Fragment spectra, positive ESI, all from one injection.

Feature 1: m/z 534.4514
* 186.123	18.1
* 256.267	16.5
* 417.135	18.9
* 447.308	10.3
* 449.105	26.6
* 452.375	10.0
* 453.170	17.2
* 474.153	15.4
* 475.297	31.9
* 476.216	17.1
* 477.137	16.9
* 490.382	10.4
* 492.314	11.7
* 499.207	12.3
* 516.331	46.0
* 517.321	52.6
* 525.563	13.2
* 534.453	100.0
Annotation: Tentative composition C33H60NO4+. This scan alone may not settle the call. Much of the strong signal is not assigned to this ion. Retention time: 33.4 min.

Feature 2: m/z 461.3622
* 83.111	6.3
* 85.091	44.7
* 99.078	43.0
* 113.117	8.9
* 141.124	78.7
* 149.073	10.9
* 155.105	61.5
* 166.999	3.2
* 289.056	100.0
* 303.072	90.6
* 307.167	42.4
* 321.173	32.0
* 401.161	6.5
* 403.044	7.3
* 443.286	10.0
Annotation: Tentative composition C29H49O4+. This scan alone may not settle the call. Much of the strong signal is not assigned to this ion. Retention time: 32.5 min.

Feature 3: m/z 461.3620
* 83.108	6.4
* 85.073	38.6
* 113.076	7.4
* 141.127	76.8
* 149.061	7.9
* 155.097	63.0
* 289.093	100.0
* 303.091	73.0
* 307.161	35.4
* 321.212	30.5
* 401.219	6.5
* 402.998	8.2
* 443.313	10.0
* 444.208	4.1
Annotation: Tentative composition C29H49O4+. This scan alone may not settle the call. Much of the strong signal is not assigned to this ion. Retention time: 32.8 min.

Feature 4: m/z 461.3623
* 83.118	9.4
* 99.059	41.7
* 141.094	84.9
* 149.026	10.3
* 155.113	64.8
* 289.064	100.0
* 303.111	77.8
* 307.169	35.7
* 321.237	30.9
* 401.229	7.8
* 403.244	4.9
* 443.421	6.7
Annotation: Tentative composition C29H49O4+. This scan alone may not settle the call. Much of the strong signal is not assigned to this ion. Retention time: 32.6 min.

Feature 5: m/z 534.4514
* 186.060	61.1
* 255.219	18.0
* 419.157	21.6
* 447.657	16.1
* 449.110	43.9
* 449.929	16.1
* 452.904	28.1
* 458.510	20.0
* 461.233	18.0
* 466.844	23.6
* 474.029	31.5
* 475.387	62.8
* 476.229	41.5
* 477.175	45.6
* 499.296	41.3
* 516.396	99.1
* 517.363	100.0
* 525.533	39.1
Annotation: Tentative composition C33H60NO4+. This scan alone may not settle the call. Much of the strong signal is not assigned to this ion. Retention time: 33.6 min.

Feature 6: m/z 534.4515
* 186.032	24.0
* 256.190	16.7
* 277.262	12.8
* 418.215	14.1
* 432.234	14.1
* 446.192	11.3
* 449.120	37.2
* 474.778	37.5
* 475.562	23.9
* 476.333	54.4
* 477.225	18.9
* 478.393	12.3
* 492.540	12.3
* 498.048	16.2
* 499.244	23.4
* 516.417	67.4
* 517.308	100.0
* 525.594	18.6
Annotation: Tentative composition C33H60NO4+. This scan alone may not settle the call. Retention time: 32.0 min.

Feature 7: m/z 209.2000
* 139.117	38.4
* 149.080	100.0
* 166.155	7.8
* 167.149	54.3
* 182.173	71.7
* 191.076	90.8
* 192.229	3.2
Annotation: Tentative composition C13H25N2+. This scan alone may not settle the call. Much of the strong signal is not assigned to this ion. Retention time: 33.1 min.

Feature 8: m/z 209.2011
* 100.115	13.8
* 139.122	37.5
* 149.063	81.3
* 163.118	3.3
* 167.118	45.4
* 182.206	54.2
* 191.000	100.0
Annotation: Tentative composition C13H25N2+. This scan alone may not settle the call. Much of the strong signal is not assigned to this ion. Retention time: 33.3 min.

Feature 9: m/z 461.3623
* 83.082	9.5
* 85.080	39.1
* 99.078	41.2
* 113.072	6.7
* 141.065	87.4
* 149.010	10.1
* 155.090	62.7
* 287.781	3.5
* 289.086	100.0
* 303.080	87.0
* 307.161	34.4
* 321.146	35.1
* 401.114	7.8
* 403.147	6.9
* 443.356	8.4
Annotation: Tentative composition C29H49O4+. Another ion of the same compound would help confirm this. Much of the strong signal is not assigned to this ion. Retention time: 31.9 min.

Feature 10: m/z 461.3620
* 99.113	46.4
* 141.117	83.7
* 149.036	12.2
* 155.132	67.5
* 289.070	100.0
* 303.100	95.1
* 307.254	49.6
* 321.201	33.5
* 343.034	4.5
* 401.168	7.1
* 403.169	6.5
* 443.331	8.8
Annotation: Tentative composition C29H49O4+. Another ion of the same compound would help confirm this. Much of the strong signal is not assigned to this ion. Retention time: 33.7 min.

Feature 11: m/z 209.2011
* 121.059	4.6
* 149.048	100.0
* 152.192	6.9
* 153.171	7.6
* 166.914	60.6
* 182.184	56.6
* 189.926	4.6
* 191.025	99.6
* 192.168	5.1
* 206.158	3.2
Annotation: Reads as siloxane background ion. This scan alone may not settle the call. Retention time: 33.8 min.

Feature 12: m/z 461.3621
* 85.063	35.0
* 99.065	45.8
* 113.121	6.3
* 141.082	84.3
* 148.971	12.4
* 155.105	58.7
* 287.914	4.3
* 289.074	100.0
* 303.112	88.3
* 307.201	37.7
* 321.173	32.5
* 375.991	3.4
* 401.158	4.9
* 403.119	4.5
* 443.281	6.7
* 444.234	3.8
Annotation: Tentative composition C29H49O4+. Another ion of the same compound would help confirm this. Much of the strong signal is not assigned to this ion. Retention time: 33.9 min.

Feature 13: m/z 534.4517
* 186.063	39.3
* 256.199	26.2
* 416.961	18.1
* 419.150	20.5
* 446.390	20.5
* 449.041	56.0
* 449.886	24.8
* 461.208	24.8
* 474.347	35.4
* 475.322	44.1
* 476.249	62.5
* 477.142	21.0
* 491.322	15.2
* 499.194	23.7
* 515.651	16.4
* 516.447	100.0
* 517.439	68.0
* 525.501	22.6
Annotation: Tentative composition C33H60NO4+. Retention time: 32.4 min.

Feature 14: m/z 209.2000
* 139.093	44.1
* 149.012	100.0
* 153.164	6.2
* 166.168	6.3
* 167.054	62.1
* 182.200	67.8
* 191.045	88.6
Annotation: Tentative composition C13H25N2+. This scan alone may not settle the call. Much of the strong signal is not assigned to this ion. Retention time: 32.4 min.

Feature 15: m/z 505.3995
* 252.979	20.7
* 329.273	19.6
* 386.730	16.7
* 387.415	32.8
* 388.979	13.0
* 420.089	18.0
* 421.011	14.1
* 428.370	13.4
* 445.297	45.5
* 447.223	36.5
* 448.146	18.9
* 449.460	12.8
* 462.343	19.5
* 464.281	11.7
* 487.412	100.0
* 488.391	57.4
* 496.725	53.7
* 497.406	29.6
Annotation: Tentative composition C30H53N2O4+. This scan alone may not settle the call. Much of the strong signal is not assigned to this ion. Retention time: 32.0 min.

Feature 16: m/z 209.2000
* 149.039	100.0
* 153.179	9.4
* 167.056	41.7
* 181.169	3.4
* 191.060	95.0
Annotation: Reads as siloxane background ion. This scan alone may not settle the call. Retention time: 33.7 min.

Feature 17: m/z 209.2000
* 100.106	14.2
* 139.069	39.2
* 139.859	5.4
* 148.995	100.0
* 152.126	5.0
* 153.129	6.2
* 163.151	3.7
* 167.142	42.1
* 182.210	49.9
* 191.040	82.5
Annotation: Tentative composition C13H25N2+. This scan alone may not settle the call. Much of the strong signal is not assigned to this ion. Retention time: 32.3 min.

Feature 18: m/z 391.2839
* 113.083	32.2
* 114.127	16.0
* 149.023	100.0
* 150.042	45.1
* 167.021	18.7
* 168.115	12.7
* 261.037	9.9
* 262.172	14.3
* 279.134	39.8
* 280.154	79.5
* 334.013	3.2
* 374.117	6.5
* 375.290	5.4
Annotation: Ion C24H39O4+, likely [M+H]+ of C24H38O4; structure open. Much of the strong signal is not assigned to this ion. Retention time: 32.0 min.

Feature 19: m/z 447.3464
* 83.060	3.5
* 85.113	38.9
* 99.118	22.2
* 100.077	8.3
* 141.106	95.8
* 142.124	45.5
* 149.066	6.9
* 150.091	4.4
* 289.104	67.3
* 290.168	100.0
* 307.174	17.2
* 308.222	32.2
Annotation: Tentative composition C28H47O4+. This scan alone may not settle the call. Much of the strong signal is not assigned to this ion. Retention time: 33.6 min.

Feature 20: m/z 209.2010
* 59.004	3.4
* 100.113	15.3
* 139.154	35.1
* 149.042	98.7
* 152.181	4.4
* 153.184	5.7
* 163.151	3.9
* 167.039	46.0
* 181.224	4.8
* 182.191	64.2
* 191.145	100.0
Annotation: Neutral losses: HCN to 182.191. Small ions: 100.113 C6H14N+. Retention time: 32.8 min.

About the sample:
Acquired on: LTQ Velos ETD
Method: LC-MS/MS lipidomics, positive mode
Run type: pooled QC
Project: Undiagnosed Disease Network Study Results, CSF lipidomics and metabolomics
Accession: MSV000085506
